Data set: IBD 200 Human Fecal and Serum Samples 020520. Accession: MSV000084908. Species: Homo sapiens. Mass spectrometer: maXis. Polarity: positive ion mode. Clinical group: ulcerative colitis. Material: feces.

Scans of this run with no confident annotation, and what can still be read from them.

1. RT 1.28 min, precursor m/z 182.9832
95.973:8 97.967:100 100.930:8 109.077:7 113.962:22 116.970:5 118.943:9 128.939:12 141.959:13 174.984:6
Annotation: Likely inorganic or metal-containing ion.

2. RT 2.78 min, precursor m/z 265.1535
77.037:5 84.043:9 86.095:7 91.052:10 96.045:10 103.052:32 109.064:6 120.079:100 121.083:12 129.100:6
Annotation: [M+H]+ of C14H20N2O3; a weak lead is Phenylalanylvaline, CC(C)C(NC(=O)C(N)Cc1ccccc1)C(=O)O or something close to it.
Candidates for C14H20N2O3 [M+H]+, with the chance of each: Phenylalanylvaline, CC(C)C(NC(=O)C(N)Cc1ccccc1)C(=O)O, p=65% | none of these, p=35%
Annotated peaks: 129.100 = C6H13N2O+ | 120.079 = C8H10N+ | 109.064 = C7H9O+ | 86.095 = C5H12N+ | 84.043 = C4H6NO+ | 77.037 = C6H5+

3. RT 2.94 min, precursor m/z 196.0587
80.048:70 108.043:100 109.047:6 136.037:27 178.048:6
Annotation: Likely N-Acetyl Mesalazine, CC(=O)Nc1ccc(O)c(C(=O)O)c1 (C9H9NO4, [M+H]+). Likely class: Benzene and substituted derivatives.
Candidates for C9H9NO4 [M+H]+, with the chance of each: N-Acetyl Mesalazine, CC(=O)Nc1ccc(O)c(C(=O)O)c1, p=83% | none of these, p=17%
Annotated peaks: 178.048 = C9H8NO3+ loss of H2O | 136.037 = C7H6NO2+ loss of C2H4O2 | 108.043 = C6H6NO+ loss of C3H4O3 | 80.048 = C5H6N+

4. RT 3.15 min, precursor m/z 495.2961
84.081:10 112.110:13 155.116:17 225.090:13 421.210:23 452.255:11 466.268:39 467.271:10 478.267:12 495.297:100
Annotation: Losses from the precursor: NH3 to 478.267. By mass alone: 112.110 C7H14N+. Candidate ion formulas, none certain: C25H43N4O4S+, score 0.28; C28H39N4O4+, score 0.23.

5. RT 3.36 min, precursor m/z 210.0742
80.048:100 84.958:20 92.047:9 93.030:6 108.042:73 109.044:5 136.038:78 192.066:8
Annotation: Tentatively 2-hydroxy-5-(propanoylamino)benzoic acid, CCC(=O)Nc1ccc(O)c(C(=O)O)c1 (C10H11NO4, [M+H]+).
Candidates for C10H11NO4 [M+H]+, with the chance of each: 2-hydroxy-5-(propanoylamino)benzoic acid, CCC(=O)Nc1ccc(O)c(C(=O)O)c1, p=61% | none of these, p=39%
Annotated peaks: 136.038 = C7H6NO2+ loss of C3H6O2 | 108.042 = C6H6NO+ | 80.048 = C5H6N+

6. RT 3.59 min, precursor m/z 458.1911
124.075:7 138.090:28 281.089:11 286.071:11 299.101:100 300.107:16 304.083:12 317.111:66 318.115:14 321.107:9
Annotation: Tentative composition C23H28N3O7+.
Annotated peaks: 317.111 = C16H17N2O5+ | 299.101 = C16H15N2O4+ | 281.089 = C16H13N2O3+ | 138.090 = C8H12NO+ | 124.075 = C7H10NO+

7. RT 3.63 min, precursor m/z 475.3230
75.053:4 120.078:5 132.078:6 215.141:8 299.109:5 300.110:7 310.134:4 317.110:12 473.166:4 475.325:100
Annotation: Composition C24H44N4NaO4+; not identified further. Another ion of the same compound would help confirm this.

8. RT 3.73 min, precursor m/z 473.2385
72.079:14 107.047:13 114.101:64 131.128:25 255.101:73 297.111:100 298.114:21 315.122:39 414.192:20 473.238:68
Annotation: By mass alone: 131.128 C5H15N4+, 114.101 C5H12N3+, 72.079 C4H10N+.

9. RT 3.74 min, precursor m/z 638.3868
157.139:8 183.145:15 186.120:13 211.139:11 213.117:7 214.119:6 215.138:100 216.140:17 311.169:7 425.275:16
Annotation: Ion C30H52N7O8+, likely [M+H]+ of C30H51N7O8; structure open.
Annotated peaks: 425.275 = C26H37N2O3+ | 311.169 = C14H23N4O4+ | 215.138 = C10H19N2O3+ | 213.117 = C5H17N4O5+ | 211.139 = C6H19N4O4+

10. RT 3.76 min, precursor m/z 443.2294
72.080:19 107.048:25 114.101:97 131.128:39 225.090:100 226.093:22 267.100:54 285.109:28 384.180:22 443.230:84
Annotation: By mass alone: 131.128 C5H15N4+, 72.080 C4H10N+.

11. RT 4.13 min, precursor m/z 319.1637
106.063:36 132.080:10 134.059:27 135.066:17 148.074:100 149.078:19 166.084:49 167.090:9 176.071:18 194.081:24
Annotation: Ion C17H23N2O4+, likely [M+H]+ of C17H22N2O4; structure open.
Annotated peaks: 166.084 = C9H12NO2+ | 148.074 = C9H10NO+ | 135.066 = C8H9NO+• | 134.059 = C8H8NO+ | 132.080 = C9H10N+ | 106.063 = C7H8N+

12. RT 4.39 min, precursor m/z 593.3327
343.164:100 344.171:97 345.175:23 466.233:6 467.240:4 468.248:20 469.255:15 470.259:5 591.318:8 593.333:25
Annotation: Ion C33H45N4O6+, likely [M+H]+ of C33H44N4O6; structure open. Likely class: Tetrapyrroles and derivatives.
Candidates for C33H44N4O6 [M+H]+, with the chance of each: CCC1=C(C)C(=O)NC1CC1=NC(=Cc2[nH]c(CC3NC(=O)C(CC)C3C)c(C)c2CCC(=O)O)C(CCC(=O)O)=C1C (in silico), p=12% | CCC=C(C)C(Cc1[nH]c(C=C2N=C(CC3NC(=O)C(C)=C3CC)C(C)=C2CCC(=O)O)c(CCC(=O)O)c1C)NC=O, p=4% | none of these, p=84%
Annotated peaks: 593.333 = precursor | 469.255 = C28H37O6+ | 468.248 = C31H34NO3+ | 467.240 = C28H35O6+ | 466.233 = C31H32NO3+ | 344.171 = C22H22N3O+

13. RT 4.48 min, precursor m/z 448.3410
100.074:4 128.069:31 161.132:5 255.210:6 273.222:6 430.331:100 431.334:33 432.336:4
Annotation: Composition C27H46NO4+; not identified further.

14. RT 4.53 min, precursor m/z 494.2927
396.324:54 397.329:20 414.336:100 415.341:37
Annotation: Tentative composition C27H44NO5S+. Another ion of the same compound would help confirm this.

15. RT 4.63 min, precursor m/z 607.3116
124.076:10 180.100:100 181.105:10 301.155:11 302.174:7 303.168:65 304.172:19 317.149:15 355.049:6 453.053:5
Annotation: Ion C33H43N4O7+, likely [M+H]+ of C33H42N4O7; structure open.
Annotated peaks: 303.168 = C17H23N2O3+ | 301.155 = C22H21O+ | 180.100 = C10H14NO2+
